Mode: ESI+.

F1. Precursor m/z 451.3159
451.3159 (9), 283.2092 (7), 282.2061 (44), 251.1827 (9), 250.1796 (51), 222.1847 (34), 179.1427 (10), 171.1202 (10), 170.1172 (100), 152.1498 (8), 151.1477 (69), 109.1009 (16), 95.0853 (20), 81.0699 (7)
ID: Tentative composition C25H43N2O5+. (p = 0.59). Retention time: 11.6 min.
Peaks: 451.3159: C25H43N2O5+ precursor | 282.2061: C16H28NO3+ | 250.1796: C15H24NO2+ | 222.1847: C14H24NO+ | 179.1427: C12H19O+ | 170.1172: C9H16NO2+ | 151.1477: C11H19+ | 109.1009: C8H13+ | 95.0853: C7H11+ | 81.0699: C6H9+

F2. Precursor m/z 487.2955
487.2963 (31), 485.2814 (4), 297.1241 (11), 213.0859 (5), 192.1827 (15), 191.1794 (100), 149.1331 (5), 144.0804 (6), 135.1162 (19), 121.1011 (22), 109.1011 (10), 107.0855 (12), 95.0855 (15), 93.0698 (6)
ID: Low-mass fragments fit 149.1331 C11H17+, 144.0804 C10H10N+, 135.1162 C10H15+, 121.1011 C9H13+, 109.1011 C8H13+, 107.0855 C8H11+, 95.0855 C7H11+, 93.0698 C7H9+. Retention time: 12.4 min.

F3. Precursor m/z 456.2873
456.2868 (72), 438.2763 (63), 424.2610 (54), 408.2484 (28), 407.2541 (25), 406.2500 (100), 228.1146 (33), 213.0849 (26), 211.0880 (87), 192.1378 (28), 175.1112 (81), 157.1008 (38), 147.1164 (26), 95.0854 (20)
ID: Tentative composition C25H43ClNO4+. (p = 0.54). Retention time: 12.2 min.
Peaks: 456.2868: C25H43ClNO4+ precursor | 438.2763: C25H41ClNO3+ | 424.2610: C24H39ClNO3+ | 406.2500: C24H37ClNO2+ | 228.1146: C12H19ClNO+ | 211.0880: C12H16ClO+ | 192.1378: C12H18NO+ | 175.1112: C12H15O+ | 157.1008: C12H13+ | 147.1164: C11H15+ | 95.0854: C7H11+

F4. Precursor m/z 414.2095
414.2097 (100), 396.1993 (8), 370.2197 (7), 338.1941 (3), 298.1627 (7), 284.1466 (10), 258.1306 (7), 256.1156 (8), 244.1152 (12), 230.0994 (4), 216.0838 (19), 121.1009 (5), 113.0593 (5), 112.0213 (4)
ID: Neutral losses: H2O to 396.1993, CO2 to 370.2197. Tentative formulas, best first: C24H32NO3S+ (97% of fragment height). The first would be C24H31NO3S as [M+H]+. Under C24H32NO3S+: assigned ions: 396.1993 C24H30NO2S+, 370.2197 C23H32NOS+, 338.1941 C22H28NS+, 298.1627 C19H24NS+, 284.1466 C18H22NS+, 258.1306 C16H20NS+, 256.1156 C16H18NS+, 244.1152 C15H18NS+, 230.0994 C14H16NS+, 216.0838 C13H14NS+, 121.1009 C9H13+, 113.0593 C6H9O2+, 112.0213 C5H6NS+. Retention time: 10.7 min.

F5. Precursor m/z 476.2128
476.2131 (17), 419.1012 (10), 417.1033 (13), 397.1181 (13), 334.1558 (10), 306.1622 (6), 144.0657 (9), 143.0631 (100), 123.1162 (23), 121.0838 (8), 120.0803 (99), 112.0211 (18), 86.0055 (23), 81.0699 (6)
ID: Low-mass fragments fit 123.1162 C9H15+, 120.0803 C8H10N+, 81.0699 C6H9+. Often a marker: 120.0803 (phenylalanine immonium); isomers are possible. Retention time: 10.9 min.

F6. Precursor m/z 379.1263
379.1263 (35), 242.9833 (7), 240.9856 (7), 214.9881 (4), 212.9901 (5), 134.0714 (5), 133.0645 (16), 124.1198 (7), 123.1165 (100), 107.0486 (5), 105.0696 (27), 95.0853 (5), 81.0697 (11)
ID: Low-mass fragments fit 123.1165 C9H15+, 105.0696 C8H9+, 81.0697 C6H9+. Retention time: 11.8 min.

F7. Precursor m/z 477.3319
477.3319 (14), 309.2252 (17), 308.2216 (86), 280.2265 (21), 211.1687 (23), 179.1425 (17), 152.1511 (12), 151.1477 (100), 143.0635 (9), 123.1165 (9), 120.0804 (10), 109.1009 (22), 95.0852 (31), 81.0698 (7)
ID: Low-mass fragments fit 151.1477 C11H19+, 123.1165 C9H15+, 120.0804 C8H10N+, 109.1009 C8H13+, 95.0852 C7H11+, 81.0698 C6H9+. Retention time: 11.1 min.

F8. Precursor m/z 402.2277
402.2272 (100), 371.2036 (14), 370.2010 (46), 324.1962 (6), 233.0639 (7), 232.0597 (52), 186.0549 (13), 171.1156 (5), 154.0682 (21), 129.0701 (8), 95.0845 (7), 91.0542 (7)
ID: Ion C23H32NO5+, likely [M+H]+ of C23H31NO5; structure open. (p = 0.86). Retention time: 11.4 min.
Peaks: 402.2272: C23H32NO5+ precursor | 370.2010: C22H28NO4+ | 324.1962: C21H26NO2+ | 232.0597: C12H10NO4+ | 186.0549: C11H8NO2+ | 171.1156: C13H15+ | 129.0701: C10H9+ | 95.0845: C7H11+ | 91.0542: C7H7+

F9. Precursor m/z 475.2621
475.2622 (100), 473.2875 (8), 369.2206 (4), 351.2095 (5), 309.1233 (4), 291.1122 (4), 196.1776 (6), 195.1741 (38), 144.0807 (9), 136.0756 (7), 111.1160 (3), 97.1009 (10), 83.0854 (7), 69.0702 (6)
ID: Low-mass fragments fit 144.0807 C10H10N+, 111.1160 C8H15+, 97.1009 C7H13+, 83.0854 C6H11+, 69.0702 C5H9+. Retention time: 12.0 min.

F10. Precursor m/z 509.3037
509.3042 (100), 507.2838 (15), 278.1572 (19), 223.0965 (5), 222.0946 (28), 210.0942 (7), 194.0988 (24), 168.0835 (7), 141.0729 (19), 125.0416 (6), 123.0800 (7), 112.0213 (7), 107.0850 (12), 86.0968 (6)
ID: Low-mass fragments fit 107.0850 C8H11+, 86.0968 C5H12N+. Often a marker: 86.0968 (leucine or isoleucine immonium); isomers are possible. Tentative formulas, best first: C27H45N2O5S+ (100% of fragment height). Retention time: 11.7 min.

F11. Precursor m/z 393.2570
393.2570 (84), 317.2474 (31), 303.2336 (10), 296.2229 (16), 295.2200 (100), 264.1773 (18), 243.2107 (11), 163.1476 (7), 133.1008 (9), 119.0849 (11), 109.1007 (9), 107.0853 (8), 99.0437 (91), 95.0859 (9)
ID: Low-mass fragments fit 163.1476 C12H19+, 133.1008 C10H13+, 119.0849 C9H11+, 109.1007 C8H13+, 107.0853 C8H11+, 95.0859 C7H11+. Tentative formulas, best first: C22H37N2O2S+ (100% of fragment height). Retention time: 12.2 min.

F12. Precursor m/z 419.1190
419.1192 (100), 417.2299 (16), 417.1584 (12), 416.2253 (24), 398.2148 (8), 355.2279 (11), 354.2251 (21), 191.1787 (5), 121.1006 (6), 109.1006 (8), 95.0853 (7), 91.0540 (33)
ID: Low-mass fragments fit 121.1006 C9H13+, 95.0853 C7H11+, 91.0540 C7H7+. Often a marker: 91.0540 (benzyl or tropylium); isomers are possible. Retention time: 11.7 min.

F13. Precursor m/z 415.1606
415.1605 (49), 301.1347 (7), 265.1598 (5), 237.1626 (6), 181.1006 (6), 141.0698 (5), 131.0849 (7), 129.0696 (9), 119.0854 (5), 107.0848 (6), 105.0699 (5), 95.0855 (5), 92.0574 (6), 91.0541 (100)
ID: Neutral losses: C12H20O10 to 91.0541. Low-mass fragments fit 141.0698 C11H9+, 131.0849 C10H11+, 129.0696 C10H9+, 119.0854 C9H11+, 105.0699 C8H9+, 91.0541 C7H7+. Often a marker: 91.0541 (benzyl or tropylium); isomers are possible. Retention time: 11.5 min.

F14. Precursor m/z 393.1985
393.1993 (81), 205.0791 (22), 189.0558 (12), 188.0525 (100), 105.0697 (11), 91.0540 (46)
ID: Tentative composition C24H29N2OS+. (p = 0.68). Retention time: 10.3 min.
Peaks: 393.1993: C24H29N2OS+ precursor | 205.0791: C11H13N2S+ | 188.0525: C11H10NS+ | 105.0697: C8H9+ | 91.0540: C7H7+

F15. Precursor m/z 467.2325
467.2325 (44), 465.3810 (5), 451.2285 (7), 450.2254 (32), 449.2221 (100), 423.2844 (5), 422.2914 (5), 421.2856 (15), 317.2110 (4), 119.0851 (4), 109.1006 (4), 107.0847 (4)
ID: Neutral losses: H2O to 449.2221. Tentative formulas, best first: C21H39O9S+ (72% of fragment height). Retention time: 10.9 min.

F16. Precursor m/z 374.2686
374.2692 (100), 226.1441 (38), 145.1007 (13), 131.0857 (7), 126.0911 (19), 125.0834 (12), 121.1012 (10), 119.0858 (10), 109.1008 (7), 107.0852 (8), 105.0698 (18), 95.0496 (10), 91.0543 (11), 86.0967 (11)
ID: Ion C23H36NO3+, likely [M+H]+ of C23H35NO3; structure open. (p = 0.84). Retention time: 11.2 min.
Peaks: 374.2692: C23H36NO3+ precursor | 226.1441: C12H20NO3+ | 145.1007: C11H13+ | 131.0857: C10H11+ | 126.0911: C7H12NO+ | 121.1012: C9H13+ | 119.0858: C9H11+ | 109.1008: C8H13+ | 107.0852: C8H11+ | 105.0698: C8H9+ | 95.0496: C6H7O+ | 91.0543: C7H7+ | 86.0967: C5H12N+

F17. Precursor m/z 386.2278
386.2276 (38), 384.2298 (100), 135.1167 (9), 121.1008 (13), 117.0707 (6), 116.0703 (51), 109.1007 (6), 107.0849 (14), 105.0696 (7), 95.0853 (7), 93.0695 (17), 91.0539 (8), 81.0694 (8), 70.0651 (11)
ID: Low-mass fragments fit 135.1167 C10H15+, 121.1008 C9H13+, 116.0703 C5H10NO2+, 109.1007 C8H13+, 107.0849 C8H11+, 105.0696 C8H9+, 95.0853 C7H11+, 93.0695 C7H9+, 91.0539 C7H7+, 81.0694 C6H9+, 70.0651 C4H8N+. Retention time: 11.8 min.

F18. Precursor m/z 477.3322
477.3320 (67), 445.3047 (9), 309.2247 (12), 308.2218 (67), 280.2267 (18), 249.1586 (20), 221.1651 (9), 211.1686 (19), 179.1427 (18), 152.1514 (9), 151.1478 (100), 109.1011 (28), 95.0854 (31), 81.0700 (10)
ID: Low-mass fragments fit 151.1478 C11H19+, 109.1011 C8H13+, 95.0854 C7H11+, 81.0700 C6H9+. Tentative formulas, best first: C27H45N2O5+ (85% of fragment height). Retention time: 11.6 min.

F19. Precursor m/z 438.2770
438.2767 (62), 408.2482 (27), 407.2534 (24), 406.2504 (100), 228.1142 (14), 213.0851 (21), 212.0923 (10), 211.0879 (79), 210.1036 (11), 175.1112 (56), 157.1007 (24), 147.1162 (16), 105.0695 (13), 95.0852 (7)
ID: Ion C25H41ClNO3+, likely [M+H]+ of C25H40ClNO3; structure open. (p = 0.81). Retention time: 12.2 min.
Peaks: 438.2767: C25H41ClNO3+ precursor | 406.2504: C24H37ClNO2+ | 228.1142: C12H19ClNO+ | 211.0879: C12H16ClO+ | 210.1036: C12H17ClN+ | 175.1112: C12H15O+ | 157.1007: C12H13+ | 147.1162: C11H15+ | 105.0695: C8H9+ | 95.0852: C7H11+

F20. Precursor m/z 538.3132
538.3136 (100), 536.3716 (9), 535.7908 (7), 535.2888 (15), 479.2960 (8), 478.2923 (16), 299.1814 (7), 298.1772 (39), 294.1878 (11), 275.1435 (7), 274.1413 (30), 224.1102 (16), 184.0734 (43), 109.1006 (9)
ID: Neutral losses: C2H4O2 to 478.2923. Low-mass fragments fit 109.1006 C8H13+. Retention time: 11.0 min.

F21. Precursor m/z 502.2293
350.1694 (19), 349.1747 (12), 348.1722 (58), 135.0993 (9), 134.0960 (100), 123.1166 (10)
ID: Low-mass fragments fit 134.0960 C9H12N+, 123.1166 C9H15+. Retention time: 11.9 min.

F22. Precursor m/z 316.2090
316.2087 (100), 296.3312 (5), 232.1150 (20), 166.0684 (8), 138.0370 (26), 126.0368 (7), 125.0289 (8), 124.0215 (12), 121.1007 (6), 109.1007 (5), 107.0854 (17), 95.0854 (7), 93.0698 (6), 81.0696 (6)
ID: Tentative composition C20H30NS+. (p = 0.51). Retention time: 12.1 min.
Peaks: 316.2087: C20H30NS+ precursor | 232.1150: C14H18NS+ | 166.0684: C9H12NS+ | 138.0370: C7H8NS+ | 126.0368: C6H8NS+ | 124.0215: C6H6NS+ | 121.1007: C9H13+ | 109.1007: C8H13+ | 107.0854: C8H11+ | 95.0854: C7H11+ | 93.0698: C7H9+ | 81.0696: C6H9+

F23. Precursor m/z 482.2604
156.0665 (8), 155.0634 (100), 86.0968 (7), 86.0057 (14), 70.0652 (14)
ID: Low-mass fragments fit 86.0968 C5H12N+, 70.0652 C4H8N+. Retention time: 11.9 min.

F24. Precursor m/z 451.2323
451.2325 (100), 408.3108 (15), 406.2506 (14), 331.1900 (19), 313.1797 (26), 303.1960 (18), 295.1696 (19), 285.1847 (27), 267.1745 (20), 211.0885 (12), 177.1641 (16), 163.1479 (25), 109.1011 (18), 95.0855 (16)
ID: Ion C24H35O8+, likely [M+H]+ of C24H34O8; structure open. (p = 0.85). Retention time: 12.3 min.
Peaks: 451.2325: C24H35O8+ precursor | 331.1900: C20H27O4+ | 313.1797: C20H25O3+ | 303.1960: C19H27O3+ | 285.1847: C19H25O2+ | 267.1745: C19H23O+ | 177.1641: C13H21+ | 163.1479: C12H19+ | 109.1011: C8H13+ | 95.0855: C7H11+

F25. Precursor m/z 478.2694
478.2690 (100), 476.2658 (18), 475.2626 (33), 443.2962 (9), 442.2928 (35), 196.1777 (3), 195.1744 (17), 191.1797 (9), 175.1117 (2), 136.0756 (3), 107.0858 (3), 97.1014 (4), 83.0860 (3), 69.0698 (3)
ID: Ion C25H42ClNNaO4+, likely [M+Na]+ of C25H42ClNO4; structure open. This scan alone may not settle the call. (p = 0.82). Retention time: 12.2 min.
Peaks: 442.2928: C25H41NNaO4+ | 195.1744: C13H23O+ | 191.1797: C14H23+ | 175.1117: C12H15O+ | 136.0756: C8H10NO+ | 107.0858: C8H11+ | 97.1014: C7H13+ | 83.0860: C6H11+ | 69.0698: C5H9+

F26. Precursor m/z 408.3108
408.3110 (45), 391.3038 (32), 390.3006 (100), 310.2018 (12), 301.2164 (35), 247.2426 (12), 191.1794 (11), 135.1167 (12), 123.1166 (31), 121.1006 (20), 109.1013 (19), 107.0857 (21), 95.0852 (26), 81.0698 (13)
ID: Ion C24H42NO4+, likely [M+H]+ of C24H41NO4; structure open. (p = 0.82). Retention time: 12.1 min.
Peaks: 408.3110: C24H42NO4+ precursor | 390.3006: C24H40NO3+ | 310.2018: C17H28NO4+ | 247.2426: C18H31+ | 191.1794: C14H23+ | 135.1167: C10H15+ | 123.1166: C9H15+ | 121.1006: C9H13+ | 109.1013: C8H13+ | 107.0857: C8H11+ | 95.0852: C7H11+ | 81.0698: C6H9+

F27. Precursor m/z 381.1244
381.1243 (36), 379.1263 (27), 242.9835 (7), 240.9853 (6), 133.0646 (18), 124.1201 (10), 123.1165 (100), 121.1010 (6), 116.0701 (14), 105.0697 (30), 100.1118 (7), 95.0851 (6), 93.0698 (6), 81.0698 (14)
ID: Low-mass fragments fit 123.1165 C9H15+, 121.1010 C9H13+, 116.0701 C5H10NO2+, 105.0697 C8H9+, 100.1118 C6H14N+, 95.0851 C7H11+, 93.0698 C7H9+, 81.0698 C6H9+. Tentative formulas, best first: C12H21N4O10+ (77% of fragment height). Retention time: 11.7 min.

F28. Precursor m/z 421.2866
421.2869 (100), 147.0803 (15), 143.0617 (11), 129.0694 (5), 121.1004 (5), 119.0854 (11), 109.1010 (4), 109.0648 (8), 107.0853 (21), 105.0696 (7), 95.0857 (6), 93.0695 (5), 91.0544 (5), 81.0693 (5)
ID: Low-mass fragments fit 129.0694 C10H9+, 119.0854 C9H11+, 109.1010 C8H13+, 107.0853 C8H11+, 105.0696 C8H9+, 95.0857 C7H11+, 93.0695 C7H9+, 91.0544 C7H7+. Often a marker: 91.0544 (benzyl or tropylium); isomers are possible. Tentative formulas, best first: C25H42O3P+ (100% of fragment height). Retention time: 10.5 min.

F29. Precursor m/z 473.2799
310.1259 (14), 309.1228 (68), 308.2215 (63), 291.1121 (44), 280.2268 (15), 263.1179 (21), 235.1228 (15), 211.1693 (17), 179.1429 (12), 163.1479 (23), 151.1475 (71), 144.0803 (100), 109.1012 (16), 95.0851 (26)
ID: Tentative formulas, best first: C30H37N2O3+ (87% of fragment height). The first would be C30H36N2O3 as [M+H]+. Under C30H37N2O3+: peaks explained: 309.1228 C18H17N2O3+, 308.2215 C18H30NO3+, 291.1121 C18H15N2O2+, 280.2268 C17H30NO2+, 263.1179 C17H15N2O+, 235.1228 C16H15N2+, 211.1693 C13H23O2+, 179.1429 C12H19O+, 163.1479 C12H19+, 151.1475 C11H19+, 144.0803 C10H10N+, 109.1012 C8H13+, 95.0851 C7H11+. Retention time: 11.2 min.

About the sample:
Organism or sample type: Dendrilla (sponge)
This injection: material: frozen sponge tissue; extract: dichloromethane-methanol (1:1); setting: Solomon Islands; method: C18 reversed phase, positive ESI, Bruker ImpactII Qq-TOF
Project: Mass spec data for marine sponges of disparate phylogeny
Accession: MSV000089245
